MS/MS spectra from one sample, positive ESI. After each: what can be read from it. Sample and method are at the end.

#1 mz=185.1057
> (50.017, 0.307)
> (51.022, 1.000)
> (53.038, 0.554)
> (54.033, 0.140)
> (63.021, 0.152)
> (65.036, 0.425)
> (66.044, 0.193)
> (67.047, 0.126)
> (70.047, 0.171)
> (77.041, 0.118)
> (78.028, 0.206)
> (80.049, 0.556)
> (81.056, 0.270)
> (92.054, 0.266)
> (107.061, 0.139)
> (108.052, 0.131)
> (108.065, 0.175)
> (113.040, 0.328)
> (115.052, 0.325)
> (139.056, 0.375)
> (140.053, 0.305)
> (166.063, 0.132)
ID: C12H13N2+; most likely C12H12N2 as [M+H]+. No structure assigned. A better scan would help confirm this. (p = 0.93). Eluted at 1.9 min.
Peaks:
- m/z 115.052 C9H7+ (C3H6N2 lost)
- m/z 113.040 C9H5+ (C3H8N2 lost)
- m/z 107.061 C6H7N2+ (C6H6 lost)
- m/z 80.049 C5H6N+
- m/z 54.033 C3H4N+
- m/z 53.038 C4H5+
- m/z 51.022 C4H3+

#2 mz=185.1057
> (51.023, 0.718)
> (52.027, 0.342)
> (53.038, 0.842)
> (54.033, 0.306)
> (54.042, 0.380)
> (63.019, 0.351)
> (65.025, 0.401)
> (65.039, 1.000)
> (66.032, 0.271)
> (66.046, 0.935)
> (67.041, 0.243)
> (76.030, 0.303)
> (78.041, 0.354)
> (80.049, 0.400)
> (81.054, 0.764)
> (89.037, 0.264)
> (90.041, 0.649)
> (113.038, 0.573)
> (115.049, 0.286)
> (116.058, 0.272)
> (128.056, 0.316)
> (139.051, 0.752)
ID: C12H13N2+; most likely C12H12N2 as [M+H]+. No structure assigned. A better scan would help confirm this. (p = 0.93). Eluted at 1.9 min.
Peaks:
- m/z 113.038 C9H5+ (C3H8N2 lost)
- m/z 89.037 C7H5+ (C5H8N2 lost)
- m/z 80.049 C5H6N+
- m/z 65.039 C5H5+
- m/z 54.033 C3H4N+
- m/z 53.038 C4H5+
- m/z 51.023 C4H3+
Possible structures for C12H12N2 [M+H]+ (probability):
- N-Phenyl-1,4-benzenediamine, Nc1ccc(Nc2ccccc2)cc1: 0.19
- 2-N-phenylbenzene-1,2-diamine, Nc1ccccc1Nc1ccccc1: 0.04
- other: 0.77

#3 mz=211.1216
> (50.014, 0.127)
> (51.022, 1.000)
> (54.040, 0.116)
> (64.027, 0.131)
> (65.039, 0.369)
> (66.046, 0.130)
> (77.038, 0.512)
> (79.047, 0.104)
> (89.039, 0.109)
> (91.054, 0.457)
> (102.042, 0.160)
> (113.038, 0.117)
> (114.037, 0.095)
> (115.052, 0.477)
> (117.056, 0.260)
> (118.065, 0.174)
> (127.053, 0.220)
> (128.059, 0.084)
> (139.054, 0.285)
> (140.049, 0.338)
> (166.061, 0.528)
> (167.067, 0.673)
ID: C14H15N2+; most likely C14H14N2 as [M+H]+. No structure assigned. (p = 0.88). Eluted at 1.8 min.
Peaks:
- m/z 140.049 C10H6N+ (C4H9N lost)
- m/z 139.054 C11H7+ (C3H8N2 lost)
- m/z 127.053 C10H7+ (C4H8N2 lost)
- m/z 118.065 C8H8N+ (C6H7N lost)
- m/z 115.052 C9H7+ (C5H8N2 lost)
- m/z 113.038 C9H5+ (C5H10N2 lost)
- m/z 91.054 C7H7+
- m/z 89.039 C7H5+
- m/z 77.038 C6H5+
- m/z 65.039 C5H5+
- m/z 51.022 C4H3+
Possible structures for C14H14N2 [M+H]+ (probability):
- N,N-diphenylaziridin-1-amine, c1ccc(N(c2ccccc2)N2CC2)cc1: 0.07
- 2-ethenyl-1,1-diphenylhydrazine, C=CNN(c1ccccc1)c1ccccc1: 0.05
- other: 0.88

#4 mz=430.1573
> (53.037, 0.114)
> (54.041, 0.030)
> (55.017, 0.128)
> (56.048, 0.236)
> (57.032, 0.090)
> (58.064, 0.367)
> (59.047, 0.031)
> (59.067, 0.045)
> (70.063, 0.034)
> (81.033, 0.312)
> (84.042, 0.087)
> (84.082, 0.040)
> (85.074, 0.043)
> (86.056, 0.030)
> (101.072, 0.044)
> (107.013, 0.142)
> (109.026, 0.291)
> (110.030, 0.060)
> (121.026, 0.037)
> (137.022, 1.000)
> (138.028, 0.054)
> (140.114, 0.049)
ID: Low-mass fragments fit 58.064 C3H8N+, 57.032 C3H5O+, 56.048 C3H6N+, 55.017 C3H3O+. Eluted at 1.8 min.

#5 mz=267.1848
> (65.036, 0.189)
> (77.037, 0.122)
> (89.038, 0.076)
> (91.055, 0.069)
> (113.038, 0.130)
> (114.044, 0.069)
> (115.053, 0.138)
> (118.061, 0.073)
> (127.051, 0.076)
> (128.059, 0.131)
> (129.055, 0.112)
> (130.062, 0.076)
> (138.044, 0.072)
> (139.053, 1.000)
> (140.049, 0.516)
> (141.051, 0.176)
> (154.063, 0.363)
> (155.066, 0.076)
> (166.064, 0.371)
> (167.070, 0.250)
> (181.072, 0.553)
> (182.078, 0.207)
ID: Likely calcium adduct ion: CaC14H29NO+. (p = 0.55). Eluted at 1.8 min.

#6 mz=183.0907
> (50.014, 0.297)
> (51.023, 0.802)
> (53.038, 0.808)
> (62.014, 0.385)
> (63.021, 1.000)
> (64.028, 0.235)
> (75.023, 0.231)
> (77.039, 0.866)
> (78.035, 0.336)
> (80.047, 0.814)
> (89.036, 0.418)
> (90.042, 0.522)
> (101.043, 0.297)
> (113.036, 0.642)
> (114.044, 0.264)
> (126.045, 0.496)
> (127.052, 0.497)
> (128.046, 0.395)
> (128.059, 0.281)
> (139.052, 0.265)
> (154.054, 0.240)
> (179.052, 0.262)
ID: The ion is C12H11N2+. A better scan would help confirm this. Eluted at 1.8 min.

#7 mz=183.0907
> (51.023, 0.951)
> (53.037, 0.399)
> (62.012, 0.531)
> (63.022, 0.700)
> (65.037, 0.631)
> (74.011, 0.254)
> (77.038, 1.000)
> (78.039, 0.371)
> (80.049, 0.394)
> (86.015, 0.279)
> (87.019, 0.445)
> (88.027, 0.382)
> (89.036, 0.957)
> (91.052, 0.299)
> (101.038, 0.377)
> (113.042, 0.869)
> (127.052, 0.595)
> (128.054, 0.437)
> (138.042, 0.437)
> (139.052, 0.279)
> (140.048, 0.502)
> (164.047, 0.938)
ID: The ion is C12H11N2+. A better scan would help confirm this. Much of the strong signal is not assigned to this ion. Eluted at 1.8 min.

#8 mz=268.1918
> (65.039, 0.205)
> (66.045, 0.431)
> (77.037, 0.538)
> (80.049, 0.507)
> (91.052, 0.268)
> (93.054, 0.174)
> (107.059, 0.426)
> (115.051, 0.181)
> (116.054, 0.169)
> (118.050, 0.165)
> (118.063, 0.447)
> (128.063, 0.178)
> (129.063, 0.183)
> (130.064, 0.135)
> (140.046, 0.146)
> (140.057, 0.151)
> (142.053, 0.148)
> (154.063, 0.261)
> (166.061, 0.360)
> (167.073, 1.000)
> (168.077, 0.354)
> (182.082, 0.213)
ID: Low-mass fragments fit 93.054 C3H9O3+, 65.039 C5H5+. Eluted at 1.8 min.

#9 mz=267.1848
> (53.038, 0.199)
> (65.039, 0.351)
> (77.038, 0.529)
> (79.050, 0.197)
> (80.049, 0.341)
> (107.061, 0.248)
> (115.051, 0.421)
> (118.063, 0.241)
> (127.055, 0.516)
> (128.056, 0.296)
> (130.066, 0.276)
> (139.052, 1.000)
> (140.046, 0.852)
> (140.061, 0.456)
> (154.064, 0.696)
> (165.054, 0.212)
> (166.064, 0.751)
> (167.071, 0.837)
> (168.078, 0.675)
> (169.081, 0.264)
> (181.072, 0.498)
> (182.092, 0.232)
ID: The ion is C18H23N2+. A better scan would help confirm this. (p = 0.97). Eluted at 1.8 min.
Peaks:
- m/z 166.064 C12H8N+
- m/z 154.064 C11H8N+
- m/z 139.052 C11H7+
- m/z 130.066 C9H8N+
- m/z 127.055 C10H7+
- m/z 118.063 C8H8N+
- m/z 107.061 C6H7N2+
- m/z 80.049 C5H6N+
- m/z 77.038 C6H5+
- m/z 65.039 C5H5+
- m/z 53.038 C4H5+

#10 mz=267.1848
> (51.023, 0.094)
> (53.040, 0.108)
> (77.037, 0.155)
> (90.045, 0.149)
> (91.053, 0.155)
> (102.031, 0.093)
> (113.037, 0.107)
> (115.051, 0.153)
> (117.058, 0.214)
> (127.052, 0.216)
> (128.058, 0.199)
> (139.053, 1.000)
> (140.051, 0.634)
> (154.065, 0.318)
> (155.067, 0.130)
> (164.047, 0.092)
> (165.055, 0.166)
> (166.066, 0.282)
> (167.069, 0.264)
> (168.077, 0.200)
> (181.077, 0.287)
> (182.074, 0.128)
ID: Likely calcium adduct ion: CaC14H29NO+. (p = 0.55). Eluted at 1.8 min.

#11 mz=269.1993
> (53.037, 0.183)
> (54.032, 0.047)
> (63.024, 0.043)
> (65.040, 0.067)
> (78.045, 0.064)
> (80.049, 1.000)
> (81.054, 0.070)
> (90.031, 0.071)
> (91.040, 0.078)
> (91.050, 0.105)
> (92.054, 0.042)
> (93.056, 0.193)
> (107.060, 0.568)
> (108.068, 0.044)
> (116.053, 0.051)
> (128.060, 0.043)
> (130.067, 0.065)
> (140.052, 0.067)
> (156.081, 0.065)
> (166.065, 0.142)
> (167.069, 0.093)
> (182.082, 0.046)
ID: [M+H]+ of C18H24N2, probably 6PPD, CC(C)CC(C)Nc1ccc(Nc2ccccc2)cc1. Class: Organonitrogen compounds. (p = 0.87). Eluted at 1.9 min.
Peaks:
- m/z 156.081 C11H10N+
- m/z 107.060 C6H7N2+
- m/z 80.049 C5H6N+
- m/z 65.040 C5H5+
- m/z 63.024 C5H3+
- m/z 54.032 C3H4N+
- m/z 53.037 C4H5+
Possible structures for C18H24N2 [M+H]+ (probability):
- 6PPD, CC(C)CC(C)Nc1ccc(Nc2ccccc2)cc1: 0.87
- 4-N-hexan-2-yl-1-N-phenylbenzene-1,4-diamine, CCCCC(C)Nc1ccc(Nc2ccccc2)cc1: 0.04
- other: 0.09

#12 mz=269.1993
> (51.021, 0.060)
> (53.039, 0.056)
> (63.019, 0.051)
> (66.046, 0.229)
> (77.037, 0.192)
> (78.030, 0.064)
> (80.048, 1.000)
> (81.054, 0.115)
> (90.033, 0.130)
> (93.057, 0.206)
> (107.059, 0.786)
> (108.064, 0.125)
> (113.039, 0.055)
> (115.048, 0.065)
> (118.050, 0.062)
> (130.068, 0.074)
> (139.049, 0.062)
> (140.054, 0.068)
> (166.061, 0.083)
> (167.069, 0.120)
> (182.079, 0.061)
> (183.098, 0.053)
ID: [M+H]+ of C18H24N2, probably 6PPD, CC(C)CC(C)Nc1ccc(Nc2ccccc2)cc1. Class: Organonitrogen compounds. (p = 0.87). Eluted at 1.9 min.
Peaks:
- m/z 113.039 C9H5+
- m/z 107.059 C6H7N2+
- m/z 90.033 C6H4N+
- m/z 80.048 C5H6N+
- m/z 77.037 C6H5+ phenyl
- m/z 53.039 C4H5+
- m/z 51.021 C4H3+
Possible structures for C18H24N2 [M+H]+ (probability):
- 6PPD, CC(C)CC(C)Nc1ccc(Nc2ccccc2)cc1: 0.87
- 4-N-hexan-2-yl-1-N-phenylbenzene-1,4-diamine, CCCCC(C)Nc1ccc(Nc2ccccc2)cc1: 0.04
- other: 0.09

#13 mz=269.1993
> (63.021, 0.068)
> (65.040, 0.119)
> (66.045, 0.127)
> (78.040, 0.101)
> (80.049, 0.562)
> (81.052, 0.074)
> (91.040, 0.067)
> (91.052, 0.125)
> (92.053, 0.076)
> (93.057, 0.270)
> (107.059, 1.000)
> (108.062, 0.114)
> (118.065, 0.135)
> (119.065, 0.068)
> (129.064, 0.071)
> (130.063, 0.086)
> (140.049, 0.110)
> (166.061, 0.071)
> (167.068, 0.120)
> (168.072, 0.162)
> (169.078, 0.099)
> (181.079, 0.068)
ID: [M+H]+ of C18H24N2, probably 6PPD, CC(C)CC(C)Nc1ccc(Nc2ccccc2)cc1. Class: Organonitrogen compounds. (p = 0.87). Eluted at 1.9 min.
Peaks:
- m/z 140.049 C10H6N+
- m/z 130.063 C9H8N+
- m/z 118.065 C8H8N+
- m/z 107.059 C6H7N2+
- m/z 80.049 C5H6N+
- m/z 65.040 C5H5+
- m/z 63.021 C5H3+
Possible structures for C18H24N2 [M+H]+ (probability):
- 6PPD, CC(C)CC(C)Nc1ccc(Nc2ccccc2)cc1: 0.87
- 4-N-hexan-2-yl-1-N-phenylbenzene-1,4-diamine, CCCCC(C)Nc1ccc(Nc2ccccc2)cc1: 0.04
- other: 0.09

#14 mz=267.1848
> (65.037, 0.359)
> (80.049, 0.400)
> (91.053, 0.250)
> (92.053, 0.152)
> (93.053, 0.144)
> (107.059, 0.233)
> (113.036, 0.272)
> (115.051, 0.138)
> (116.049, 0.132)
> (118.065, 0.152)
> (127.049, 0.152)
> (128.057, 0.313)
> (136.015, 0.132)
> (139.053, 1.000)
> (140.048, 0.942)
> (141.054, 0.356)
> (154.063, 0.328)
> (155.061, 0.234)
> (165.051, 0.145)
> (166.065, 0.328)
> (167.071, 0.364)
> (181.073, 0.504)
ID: Likely calcium adduct ion: CaC14H29NO+. (p = 0.55). Eluted at 1.8 min.

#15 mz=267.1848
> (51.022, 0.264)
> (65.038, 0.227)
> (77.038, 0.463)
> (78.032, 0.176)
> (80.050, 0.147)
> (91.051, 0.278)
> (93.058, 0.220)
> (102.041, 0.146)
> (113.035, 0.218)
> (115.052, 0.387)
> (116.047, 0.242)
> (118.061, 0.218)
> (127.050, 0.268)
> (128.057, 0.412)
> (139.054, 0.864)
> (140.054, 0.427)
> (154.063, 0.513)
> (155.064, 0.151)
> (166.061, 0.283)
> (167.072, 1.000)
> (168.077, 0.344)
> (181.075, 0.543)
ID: Likely calcium adduct ion: CaC14H29NO+. (p = 0.55). Eluted at 1.8 min.

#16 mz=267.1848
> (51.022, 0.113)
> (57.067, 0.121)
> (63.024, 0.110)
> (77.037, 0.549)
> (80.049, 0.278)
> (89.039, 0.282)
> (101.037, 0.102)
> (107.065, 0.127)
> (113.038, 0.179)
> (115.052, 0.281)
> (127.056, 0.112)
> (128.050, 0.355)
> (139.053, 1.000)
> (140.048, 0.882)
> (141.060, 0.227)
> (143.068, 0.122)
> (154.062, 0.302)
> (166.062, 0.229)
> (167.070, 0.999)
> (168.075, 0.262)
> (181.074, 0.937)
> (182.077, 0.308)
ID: Likely calcium adduct ion: CaC14H29NO+. (p = 0.55). Eluted at 1.8 min.

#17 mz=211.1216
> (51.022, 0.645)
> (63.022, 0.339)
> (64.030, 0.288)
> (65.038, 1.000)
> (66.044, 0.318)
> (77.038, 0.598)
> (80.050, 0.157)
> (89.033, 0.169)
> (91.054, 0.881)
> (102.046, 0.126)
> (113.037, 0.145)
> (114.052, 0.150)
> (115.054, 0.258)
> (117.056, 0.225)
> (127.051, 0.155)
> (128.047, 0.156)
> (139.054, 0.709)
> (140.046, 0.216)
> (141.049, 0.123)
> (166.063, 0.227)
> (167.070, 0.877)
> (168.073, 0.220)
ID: C14H15N2+; most likely C14H14N2 as [M+H]+. No structure assigned. (p = 0.88). Eluted at 1.9 min.
Peaks:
- m/z 166.063 C12H8N+ (C2H7N lost)
- m/z 139.054 C11H7+ (C3H8N2 lost)
- m/z 115.054 C9H7+ (C5H8N2 lost)
- m/z 113.037 C9H5+ (C5H10N2 lost)
- m/z 91.054 C7H7+
- m/z 80.050 C5H6N+
- m/z 77.038 C6H5+
- m/z 65.038 C5H5+
- m/z 63.022 C5H3+
- m/z 51.022 C4H3+
Possible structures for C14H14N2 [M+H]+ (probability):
- N,N-diphenylaziridin-1-amine, c1ccc(N(c2ccccc2)N2CC2)cc1: 0.07
- 2-ethenyl-1,1-diphenylhydrazine, C=CNN(c1ccccc1)c1ccccc1: 0.05
- other: 0.88

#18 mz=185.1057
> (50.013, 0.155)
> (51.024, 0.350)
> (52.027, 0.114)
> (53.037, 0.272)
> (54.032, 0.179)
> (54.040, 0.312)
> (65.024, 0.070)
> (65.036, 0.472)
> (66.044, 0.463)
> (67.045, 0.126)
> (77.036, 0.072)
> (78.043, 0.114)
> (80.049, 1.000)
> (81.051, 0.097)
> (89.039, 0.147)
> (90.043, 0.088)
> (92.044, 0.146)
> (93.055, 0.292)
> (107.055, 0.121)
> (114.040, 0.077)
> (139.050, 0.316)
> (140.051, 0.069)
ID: C12H13N2+; most likely C12H12N2 as [M+H]+. No structure assigned. A better scan would help confirm this. (p = 0.93). Eluted at 1.9 min.
Peaks:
- m/z 89.039 C7H5+ (C5H8N2 lost)
- m/z 80.049 C5H6N+
- m/z 54.032 C3H4N+
- m/z 53.037 C4H5+
- m/z 51.024 C4H3+
Possible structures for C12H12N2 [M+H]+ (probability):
- N-Phenyl-1,4-benzenediamine, Nc1ccc(Nc2ccccc2)cc1: 0.13
- 2-N-phenylbenzene-1,2-diamine, Nc1ccccc1Nc1ccccc1: 0.06
- other: 0.81

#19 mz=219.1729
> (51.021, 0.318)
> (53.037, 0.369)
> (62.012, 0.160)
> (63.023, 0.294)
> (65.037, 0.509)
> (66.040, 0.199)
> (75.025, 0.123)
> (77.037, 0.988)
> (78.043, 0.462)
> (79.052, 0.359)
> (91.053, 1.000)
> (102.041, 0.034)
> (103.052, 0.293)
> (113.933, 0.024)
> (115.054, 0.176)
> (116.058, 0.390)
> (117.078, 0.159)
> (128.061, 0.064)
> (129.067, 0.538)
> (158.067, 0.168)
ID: The ion is C15H23O+. A better scan would help confirm this. Much of the strong signal is not assigned to this ion. Eluted at 1.8 min.

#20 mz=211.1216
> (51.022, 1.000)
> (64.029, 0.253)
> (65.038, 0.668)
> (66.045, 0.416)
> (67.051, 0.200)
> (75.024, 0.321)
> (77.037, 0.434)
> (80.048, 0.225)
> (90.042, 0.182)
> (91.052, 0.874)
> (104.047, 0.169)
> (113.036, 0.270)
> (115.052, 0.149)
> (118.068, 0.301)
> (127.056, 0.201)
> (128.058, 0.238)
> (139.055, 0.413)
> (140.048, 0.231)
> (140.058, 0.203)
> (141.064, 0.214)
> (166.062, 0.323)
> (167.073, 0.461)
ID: The ion is C14H15N2+. A better scan would help confirm this. Much of the strong signal is not assigned to this ion. Eluted at 1.9 min.

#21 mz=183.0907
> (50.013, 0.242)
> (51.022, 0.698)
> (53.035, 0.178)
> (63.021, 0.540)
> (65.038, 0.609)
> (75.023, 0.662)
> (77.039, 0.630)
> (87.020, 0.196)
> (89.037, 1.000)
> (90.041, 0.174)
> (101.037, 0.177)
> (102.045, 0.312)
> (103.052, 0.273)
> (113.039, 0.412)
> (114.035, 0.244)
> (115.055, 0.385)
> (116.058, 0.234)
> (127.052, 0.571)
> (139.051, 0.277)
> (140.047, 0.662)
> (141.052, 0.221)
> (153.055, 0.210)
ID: The ion is C12H11N2+. A better scan would help confirm this. Much of the strong signal is not assigned to this ion. Eluted at 1.8 min.

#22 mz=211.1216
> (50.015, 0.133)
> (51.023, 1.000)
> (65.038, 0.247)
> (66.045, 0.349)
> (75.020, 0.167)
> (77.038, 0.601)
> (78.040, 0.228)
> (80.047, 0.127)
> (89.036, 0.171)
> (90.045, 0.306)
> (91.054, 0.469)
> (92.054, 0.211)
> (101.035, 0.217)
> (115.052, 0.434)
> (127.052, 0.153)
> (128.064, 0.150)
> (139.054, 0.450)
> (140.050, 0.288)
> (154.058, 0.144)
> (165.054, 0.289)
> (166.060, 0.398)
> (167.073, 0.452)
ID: C14H15N2+; most likely C14H14N2 as [M+H]+. No structure assigned. (p = 0.87). Eluted at 1.9 min.
Peaks:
- m/z 140.050 C10H6N+ (C4H9N lost)
- m/z 139.054 C11H7+ (C3H8N2 lost)
- m/z 91.054 C7H7+
- m/z 77.038 C6H5+
- m/z 65.038 C5H5+
- m/z 51.023 C4H3+
Possible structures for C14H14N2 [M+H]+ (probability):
- N,N-diphenylaziridin-1-amine, c1ccc(N(c2ccccc2)N2CC2)cc1: 0.07
- 2-ethenyl-1,1-diphenylhydrazine, C=CNN(c1ccccc1)c1ccccc1: 0.05
- other: 0.88

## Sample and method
Sample origin: Antarctic bacteria
MS platform: Agilent QTOF
Study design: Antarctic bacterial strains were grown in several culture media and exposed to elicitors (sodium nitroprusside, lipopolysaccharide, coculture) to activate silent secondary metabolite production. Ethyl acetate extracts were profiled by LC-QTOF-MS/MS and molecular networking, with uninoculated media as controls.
Medium: YES
Treatment: lipopolysaccharide (LPS)
Title: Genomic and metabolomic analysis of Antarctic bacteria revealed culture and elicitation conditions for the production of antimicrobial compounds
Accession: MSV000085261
